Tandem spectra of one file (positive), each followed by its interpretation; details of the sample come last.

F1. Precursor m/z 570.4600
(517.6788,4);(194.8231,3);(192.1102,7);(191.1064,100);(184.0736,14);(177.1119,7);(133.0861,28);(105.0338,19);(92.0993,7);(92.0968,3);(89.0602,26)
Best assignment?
Fragments with one fitting formula: 133.0861 C6H13O3+, 89.0602 C4H9O2+. Often a marker: 133.0861 (polyethylene glycol unit), 89.0602 (polyethylene glycol unit); isomers are possible. No confident formula. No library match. Retention time: 19.4 min.

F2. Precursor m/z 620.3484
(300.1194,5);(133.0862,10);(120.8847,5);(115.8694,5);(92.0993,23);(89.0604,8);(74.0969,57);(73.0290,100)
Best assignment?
Fragments with one fitting formula: 133.0862 C6H13O3+, 89.0604 C4H9O2+, 74.0969 C4H12N+, 73.0290 C3H5O2+. No confident formula. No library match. Retention time: 19.4 min.

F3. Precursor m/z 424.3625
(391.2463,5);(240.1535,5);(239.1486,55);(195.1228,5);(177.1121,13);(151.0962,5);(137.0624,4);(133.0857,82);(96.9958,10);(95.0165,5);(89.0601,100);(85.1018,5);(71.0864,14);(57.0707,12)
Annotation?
Fragments with one fitting formula: 89.0601 C4H9O2+, 71.0864 C5H11+. Often a marker: 89.0601 (polyethylene glycol unit); isomers are possible. No confident formula. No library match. Retention time: 19.4 min.

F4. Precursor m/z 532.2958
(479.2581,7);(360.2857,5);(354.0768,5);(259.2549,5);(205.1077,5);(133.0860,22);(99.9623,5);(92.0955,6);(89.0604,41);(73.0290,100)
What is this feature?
Fragments with one fitting formula: 133.0860 C6H13O3+, 89.0604 C4H9O2+, 73.0290 C3H5O2+. Often a marker: 133.0860 (polyethylene glycol unit), 89.0604 (polyethylene glycol unit); isomers are possible. No confident formula. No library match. Retention time: 19.4 min.

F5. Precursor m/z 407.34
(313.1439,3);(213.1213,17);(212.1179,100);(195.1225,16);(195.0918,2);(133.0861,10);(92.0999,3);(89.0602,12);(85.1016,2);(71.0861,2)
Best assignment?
Fragments with one fitting formula: 133.0861 C6H13O3+, 89.0602 C4H9O2+. No confident formula. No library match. Retention time: 19.5 min.

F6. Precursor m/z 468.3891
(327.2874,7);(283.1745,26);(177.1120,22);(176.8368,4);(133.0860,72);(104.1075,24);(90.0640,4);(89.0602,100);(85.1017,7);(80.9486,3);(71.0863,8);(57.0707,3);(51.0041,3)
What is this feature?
Fragments with one fitting formula: 133.0860 C6H13O3+, 104.1075 C5H14NO+, 89.0602 C4H9O2+, 85.1017 C6H13+, 71.0863 C5H11+. Often a marker: 133.0860 (polyethylene glycol unit), 104.1075 (choline), 89.0602 (polyethylene glycol unit); isomers are possible. No confident formula. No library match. Retention time: 19.6 min.

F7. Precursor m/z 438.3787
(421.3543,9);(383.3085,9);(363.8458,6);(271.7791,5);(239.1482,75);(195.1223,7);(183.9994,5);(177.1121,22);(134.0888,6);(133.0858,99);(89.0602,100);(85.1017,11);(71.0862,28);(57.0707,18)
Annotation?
Fragments with one fitting formula: 89.0602 C4H9O2+, 85.1017 C6H13+, 71.0862 C5H11+, 57.0707 C4H9+. Often a marker: 89.0602 (polyethylene glycol unit); isomers are possible. No confident formula. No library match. Retention time: 19.6 min.

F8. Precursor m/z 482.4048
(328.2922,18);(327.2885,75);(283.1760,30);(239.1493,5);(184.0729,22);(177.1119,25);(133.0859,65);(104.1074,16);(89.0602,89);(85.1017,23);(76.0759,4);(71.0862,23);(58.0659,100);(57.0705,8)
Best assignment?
Fragments with one fitting formula: 104.1074 C5H14NO+, 89.0602 C4H9O2+, 85.1017 C6H13+, 71.0862 C5H11+, 58.0659 C3H8N+, 57.0705 C4H9+. Often a marker: 104.1074 (choline), 89.0602 (polyethylene glycol unit); isomers are possible. No confident formula. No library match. Retention time: 19.7 min.

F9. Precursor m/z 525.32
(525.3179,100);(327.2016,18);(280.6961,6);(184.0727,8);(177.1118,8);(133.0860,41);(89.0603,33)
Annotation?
Fragments with one fitting formula: 133.0860 C6H13O3+, 89.0603 C4H9O2+. Often a marker: 133.0860 (polyethylene glycol unit), 89.0603 (polyethylene glycol unit); isomers are possible. No confident formula. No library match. Retention time: 19.8 min.

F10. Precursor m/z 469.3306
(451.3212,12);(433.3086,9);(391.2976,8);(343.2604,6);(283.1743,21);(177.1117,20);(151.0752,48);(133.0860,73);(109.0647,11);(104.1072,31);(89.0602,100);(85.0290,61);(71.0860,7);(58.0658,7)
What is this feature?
Fragments with one fitting formula: 133.0860 C6H13O3+, 104.1072 C5H14NO+, 89.0602 C4H9O2+, 85.0290 C4H5O2+, 71.0860 C5H11+, 58.0658 C3H8N+. Often a marker: 133.0860 (polyethylene glycol unit), 104.1072 (choline), 89.0602 (polyethylene glycol unit); isomers are possible. No confident formula. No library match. Retention time: 19.8 min.

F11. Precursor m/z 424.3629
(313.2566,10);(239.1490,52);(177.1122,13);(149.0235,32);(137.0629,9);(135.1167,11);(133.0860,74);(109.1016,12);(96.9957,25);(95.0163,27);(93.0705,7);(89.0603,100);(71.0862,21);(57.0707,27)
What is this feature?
Fragments with one fitting formula: 135.1167 C10H15+, 133.0860 C6H13O3+, 109.1016 C8H13+, 93.0705 C7H9+, 89.0603 C4H9O2+, 71.0862 C5H11+, 57.0707 C4H9+. Often a marker: 133.0860 (polyethylene glycol unit), 89.0603 (polyethylene glycol unit); isomers are possible. No confident formula. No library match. Retention time: 19.8 min.

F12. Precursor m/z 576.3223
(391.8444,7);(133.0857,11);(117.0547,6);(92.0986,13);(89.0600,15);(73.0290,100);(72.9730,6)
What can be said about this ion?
Fragments with one fitting formula: 117.0547 C5H9O3+, 89.0600 C4H9O2+, 73.0290 C3H5O2+. No confident formula. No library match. Retention time: 19.8 min.

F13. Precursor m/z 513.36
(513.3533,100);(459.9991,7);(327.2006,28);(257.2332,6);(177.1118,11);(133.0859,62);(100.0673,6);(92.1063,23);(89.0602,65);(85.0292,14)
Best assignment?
Fragments with one fitting formula: 89.0602 C4H9O2+, 85.0292 C4H5O2+. Often a marker: 89.0602 (polyethylene glycol unit); isomers are possible. No confident formula. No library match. Retention time: 19.8 min.

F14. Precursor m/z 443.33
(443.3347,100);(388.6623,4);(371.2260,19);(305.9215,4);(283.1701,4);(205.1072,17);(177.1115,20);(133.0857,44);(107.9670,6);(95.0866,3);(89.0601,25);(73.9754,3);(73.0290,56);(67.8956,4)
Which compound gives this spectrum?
Fragments with one fitting formula: 89.0601 C4H9O2+, 73.0290 C3H5O2+. Often a marker: 89.0601 (polyethylene glycol unit); isomers are possible. No confident formula. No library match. Retention time: 19.9 min.

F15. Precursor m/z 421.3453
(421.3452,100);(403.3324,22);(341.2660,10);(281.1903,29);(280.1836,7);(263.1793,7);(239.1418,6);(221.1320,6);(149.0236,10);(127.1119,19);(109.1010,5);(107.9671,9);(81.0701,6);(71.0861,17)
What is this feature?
Fragments with one fitting formula: 127.1119 C8H15O+, 109.1010 C8H13+, 81.0701 C6H9+, 71.0861 C5H11+. No confident formula. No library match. Retention time: 19.9 min.

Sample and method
Sample origin: Theonella swinhoei
Instrument: Q Exactive
Preparation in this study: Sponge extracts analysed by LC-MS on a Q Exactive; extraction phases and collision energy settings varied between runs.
Material: sponge tissue
Study: Theonella swinhoei (white chemotype)
